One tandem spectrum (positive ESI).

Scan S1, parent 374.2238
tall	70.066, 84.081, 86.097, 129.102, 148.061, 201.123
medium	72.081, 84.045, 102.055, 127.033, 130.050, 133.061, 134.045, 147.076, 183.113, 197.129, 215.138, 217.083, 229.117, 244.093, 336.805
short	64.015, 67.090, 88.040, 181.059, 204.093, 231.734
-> Low-mass fragments fit 147.076 C5H11N2O3+, 130.050 C5H8NO3+, 129.102 C6H13N2O+, 102.055 C4H8NO2+, 86.097 C5H12N+, 84.081 C5H10N+, 84.045 C4H6NO+, 72.081 C4H10N+, 70.066 C4H8N+. Commonly read as 86.097 (leucine or isoleucine immonium), 84.081 (lysine or pipecolate immonium), 84.045 (glutamate or glutamine fragment), though other structures fit. Retention 275 s.

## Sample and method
Species: Bathymodiolus azoricus
Mass spectrometer: Q Exactive
Preparation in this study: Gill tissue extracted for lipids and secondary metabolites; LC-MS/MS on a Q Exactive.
Material: gill tissue
Project: Bathymodiolus comp
Tags: metabolomics
